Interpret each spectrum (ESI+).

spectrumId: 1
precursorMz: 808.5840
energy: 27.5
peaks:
  67.0546: 2
  71.0858: 3
  81.0702: 3
  86.0966: 33  # C5H12N+
  95.0858: 4
  97.1015: 2
  109.1018: 2
  146.9822: 100  # C2H5NaO4P+
  184.0739: 26
  222.0145: 3
  465.2377: 2
  603.5361: 17
  625.5184: 50
  749.5136: 10  # C41H75NaO8P+
  808.5802: 4  # precursor
Result: Likely formula C44H84NO8P ([M+Na]+, ion C44H84NNaO8P+). Likely class: Glycerophospholipids. It comes off at 11.9 min.

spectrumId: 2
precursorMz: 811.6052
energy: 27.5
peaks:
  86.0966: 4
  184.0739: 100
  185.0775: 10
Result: [M+H]+ of PC 38:4, C46H84NO8P. What was isolated is the M+1 isotope of that ion. It comes off at 11.9 min.

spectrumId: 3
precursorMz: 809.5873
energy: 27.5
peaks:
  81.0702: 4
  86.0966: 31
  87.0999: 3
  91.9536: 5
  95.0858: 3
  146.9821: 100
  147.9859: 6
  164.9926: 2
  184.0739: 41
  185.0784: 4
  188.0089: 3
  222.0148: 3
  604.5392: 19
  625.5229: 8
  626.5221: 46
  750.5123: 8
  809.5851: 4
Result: A weak lead: PC 36:2, C44H84NO8P, [M+Na]+. What was isolated is the M+1 isotope of that ion. It comes off at 11.9 min.

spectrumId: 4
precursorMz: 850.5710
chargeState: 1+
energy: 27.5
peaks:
  86.0967: 49  # C5H12N+
  91.9491: 10
  91.9549: 9
  146.9820: 15
  162.9560: 74  # C2H5KO4P+
  178.9097: 4
  184.0738: 100
  222.0143: 7
  577.5205: 7  # C37H69O4+
  791.4931: 9
Result: Likely the lipid PC 38:3 (C46H86NO8P, [M+K]+). This ion alone may not settle the call. It comes off at 11.9 min.

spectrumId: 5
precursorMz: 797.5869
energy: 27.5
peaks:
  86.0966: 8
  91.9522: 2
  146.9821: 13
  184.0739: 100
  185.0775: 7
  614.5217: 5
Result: Tentative composition C45H83NO8P+. The spectrum may be mixed. It comes off at 11.9 min.

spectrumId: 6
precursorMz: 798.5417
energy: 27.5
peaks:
  86.0967: 6  # C5H12N+
  91.9509: 6
  120.9666: 4
  146.9819: 6
  164.0086: 6
  184.0739: 100
  185.0777: 15
  186.0790: 3
  487.2251: 3
  615.5244: 3
  657.5245: 3
Result: Likely the lipid PC 34:1 (C42H82NO8P, [M+K]+). This ion alone may not settle the call. The spectrum may be mixed. It comes off at 11.9 min.

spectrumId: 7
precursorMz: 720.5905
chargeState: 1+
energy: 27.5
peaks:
  86.0967: 3
  184.0740: 100  # C5H15NO4P+
Result: The ion is C40H83NO7P+. Likely class: Glycerophospholipids. This scan alone may not settle the call. It comes off at 11.9 min.

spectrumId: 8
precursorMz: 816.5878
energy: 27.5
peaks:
  67.0549: 2
  81.0703: 2
  86.0967: 24  # C5H12N+
  91.9490: 14
  91.9553: 5
  95.0861: 3
  146.9822: 45  # C2H5NaO4P+
  184.0739: 100
  185.0774: 38
  186.0783: 33
  187.0817: 8
  215.9504: 2
  307.3004: 10
  393.3998: 2
  504.8366: 2
  513.8332: 2
  539.1168: 3
  616.3727: 3
  633.5260: 12
  639.3506: 3
  757.5179: 19  # C43H75NaO7P+
  816.5952: 3  # precursor
Result: Tentative composition C46H84NNaO7P+. Likely class: Glycerophospholipids. The spectrum may be mixed. It comes off at 11.9 min.

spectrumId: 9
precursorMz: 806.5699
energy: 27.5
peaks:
  72.0395: 4
  86.0968: 8  # C5H12N+
  91.9518: 13
  146.9828: 12
  148.0749: 4
  164.8671: 3
  184.0740: 100  # C5H15NO4P+
  349.6599: 3
  623.5034: 9
  735.2465: 5
  742.3972: 5
Result: Likely formula C46H80NO8P ([M+H]+, ion C46H81NO8P+). Likely class: Glycerophospholipids. It comes off at 11.9 min.

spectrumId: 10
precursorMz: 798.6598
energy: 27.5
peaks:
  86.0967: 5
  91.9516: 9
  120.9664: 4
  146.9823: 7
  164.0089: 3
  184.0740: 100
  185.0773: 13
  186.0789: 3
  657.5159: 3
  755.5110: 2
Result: Likely the lipid SM 41:3;O2 (C46H89N2O6P, [M+H]+). What was isolated is the M+1 isotope of that ion. The spectrum may be mixed. It comes off at 11.9 min.

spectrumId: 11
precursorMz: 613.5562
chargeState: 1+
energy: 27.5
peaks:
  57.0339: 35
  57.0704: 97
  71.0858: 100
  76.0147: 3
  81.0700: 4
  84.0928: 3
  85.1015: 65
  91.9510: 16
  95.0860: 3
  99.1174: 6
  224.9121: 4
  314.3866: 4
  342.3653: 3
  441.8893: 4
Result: Ranked ion formulas (unconfirmed): C41H73O3+ (79% of fragment height). The first would be C41H72O3 as [M+H]+. Under C41H73O3+: fragment formulas: 99.1174 C7H15+, 85.1015 C6H13+, 71.0858 C5H11+, 57.0704 C4H9+, 57.0339 C3H5O+. It comes off at 11.9 min.

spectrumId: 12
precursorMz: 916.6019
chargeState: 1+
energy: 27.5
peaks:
  64.8865: 13
  86.0967: 35  # C5H12N+
  91.9527: 59
  145.9807: 14
  146.9822: 100  # C2H5NaO4P+
  184.0739: 13
  444.1476: 14
  504.4466: 16
  651.5346: 96
  675.5320: 34
  775.5221: 40
Result: Tentative composition C50H88NNaO10P+. This ion alone may not settle the call. It comes off at 11.9 min.

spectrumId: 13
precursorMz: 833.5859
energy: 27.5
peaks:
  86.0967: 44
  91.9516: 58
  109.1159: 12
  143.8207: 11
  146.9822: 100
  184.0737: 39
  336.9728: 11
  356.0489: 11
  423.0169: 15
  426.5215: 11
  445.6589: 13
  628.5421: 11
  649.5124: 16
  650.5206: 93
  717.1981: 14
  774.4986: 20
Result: [M+Na]+ of PC 38:4, C46H84NO8P. What was isolated is the M+1 isotope of that ion. It comes off at 12.0 min.

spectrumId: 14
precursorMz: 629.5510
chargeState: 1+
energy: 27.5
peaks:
  57.0703: 35  # C4H9+
  71.0860: 29  # C5H11+
  81.0702: 21  # C6H9+
  85.1015: 18  # C6H13+
  91.9508: 100
  93.0702: 20  # C7H9+
  95.0858: 30  # C7H11+
  97.1017: 17  # C7H13+
  109.1014: 30  # C8H13+
  249.0417: 12
  305.0887: 17
  341.3046: 52  # C21H41O3+
  430.4288: 14
  430.4861: 12
  464.9553: 14
  570.9199: 13
Result: Tentative composition C41H73O4+. This scan alone may not settle the call. It comes off at 12.0 min.

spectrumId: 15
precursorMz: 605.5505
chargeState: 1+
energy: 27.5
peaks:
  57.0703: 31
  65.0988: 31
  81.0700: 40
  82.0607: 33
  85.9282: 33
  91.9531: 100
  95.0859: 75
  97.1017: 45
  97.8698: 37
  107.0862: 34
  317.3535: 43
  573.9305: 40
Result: Tentative composition C39H73O4+. Much of the strong signal is not assigned to this ion. It comes off at 12.0 min.

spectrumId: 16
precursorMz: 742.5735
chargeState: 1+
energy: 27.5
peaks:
  57.0340: 24  # C3H5O+
  57.0703: 54  # C4H9+
  71.0858: 68  # C5H11+
  75.9440: 4
  85.1014: 49  # C6H13+
  86.0967: 72  # C5H12N+
  91.9516: 12
  95.0859: 3
  99.1171: 10  # C7H15+
  113.1325: 3
  127.1490: 4  # C9H19+
  146.9821: 100  # C2H5NaO4P+
  173.8062: 4
  184.0745: 4
  239.2359: 4  # C16H31O+
  537.5253: 60  # C35H69O3+
  559.5101: 22
  683.5013: 87  # C37H73NaO7P+
  742.5654: 12
Result: Likely formula C40H82NO7P ([M+Na]+, ion C40H82NNaO7P+). Likely class: Glycerophospholipids. It comes off at 12.0 min.

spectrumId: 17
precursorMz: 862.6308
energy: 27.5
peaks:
  60.9604: 3
  65.0868: 2
  86.0968: 10  # C5H12N+
  91.9491: 7
  91.9550: 6
  104.0285: 3
  123.1105: 3
  146.9825: 5
  162.1751: 3
  162.9570: 6
  184.0738: 100  # C5H15NO4P+
  201.0842: 3
  243.0927: 3
  309.1808: 3
  611.7542: 3
Result: Likely formula C50H88NO8P ([M+H]+, ion C50H89NO8P+). This scan alone may not settle the call. It comes off at 12.0 min.

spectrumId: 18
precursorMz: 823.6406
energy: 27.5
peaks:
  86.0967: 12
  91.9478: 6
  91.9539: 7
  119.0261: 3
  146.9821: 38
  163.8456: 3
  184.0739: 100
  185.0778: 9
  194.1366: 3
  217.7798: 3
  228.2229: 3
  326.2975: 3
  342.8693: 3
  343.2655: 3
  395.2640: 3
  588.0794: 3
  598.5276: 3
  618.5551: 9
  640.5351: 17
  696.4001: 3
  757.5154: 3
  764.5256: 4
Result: Likely the lipid PC O-40:5 (C48H88NO7P, [M+H]+). What was isolated is the M+1 isotope of that ion. The spectrum may be mixed. It comes off at 12.0 min.

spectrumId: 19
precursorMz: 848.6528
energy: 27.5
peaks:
  60.8860: 3
  61.0269: 3
  74.9265: 3
  86.0967: 17  # C5H12N+
  91.9522: 13
  122.0462: 3
  146.9817: 28
  159.0518: 3
  184.0739: 100  # C5H15NO4P+
  321.8304: 3
  457.2781: 3
  664.5344: 5  # C36H75NO7P+
  665.5419: 24
  834.5823: 4
Result: Likely formula C50H90NO7P ([M+H]+, ion C50H91NO7P+). This scan alone may not settle the call. The spectrum may be mixed. It comes off at 12.0 min.

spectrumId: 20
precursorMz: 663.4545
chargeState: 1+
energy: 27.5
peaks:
  55.0293: 7
  91.9511: 12
  351.1492: 10
  439.2044: 22  # C26H32O4P+
  495.2675: 100  # C30H40O4P+
  551.3309: 33  # C34H48O4P+
Result: Likely Tris(2,4-di-tert-butylphenyl)phosphate, CC(C)(C)c1ccc(OP(=O)(Oc2ccc(C(C)(C)C)cc2C(C)(C)C)Oc2ccc(C(C)(C)C)cc2C(C)(C)C)c(C(C)(C)C)c1 or a close isomer (C42H63O4P, [M+H]+). Likely class: Organic phosphoric acids and derivatives. It comes off at 12.1 min.
Chance of each structure for C42H63O4P [M+H]+: Tris(2,4-di-tert-butylphenyl)phosphate, CC(C)(C)c1ccc(OP(=O)(Oc2ccc(C(C)(C)C)cc2C(C)(C)C)Oc2ccc(C(C)(C)C)cc2C(C)(C)C)c(C(C)(C)C)c1 0.39; tris(3,5-ditert-butylphenyl) phosphate, CC(C)(C)c1cc(OP(=O)(Oc2cc(C(C)(C)C)cc(C(C)(C)C)c2)Oc2cc(C(C)(C)C)cc(C(C)(C)C)c2)cc(C(C)(C)C)c1 0.04; not listed 0.57

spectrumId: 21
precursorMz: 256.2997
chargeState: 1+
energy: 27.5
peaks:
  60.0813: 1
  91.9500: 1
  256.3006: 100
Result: The ion is C17H38N+. It comes off at 12.1 min.

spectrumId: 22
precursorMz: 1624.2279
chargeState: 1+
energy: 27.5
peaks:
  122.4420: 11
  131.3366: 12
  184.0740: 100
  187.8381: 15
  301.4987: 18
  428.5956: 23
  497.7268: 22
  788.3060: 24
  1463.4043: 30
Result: The ion is C92H173N2O16P2+. This ion alone may not settle the call. Much of the strong signal is not assigned to this ion. It comes off at 12.1 min.

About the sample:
Acquired on: Thermo Q Exactive Orbitrap
Run type: pooled QC
Sample: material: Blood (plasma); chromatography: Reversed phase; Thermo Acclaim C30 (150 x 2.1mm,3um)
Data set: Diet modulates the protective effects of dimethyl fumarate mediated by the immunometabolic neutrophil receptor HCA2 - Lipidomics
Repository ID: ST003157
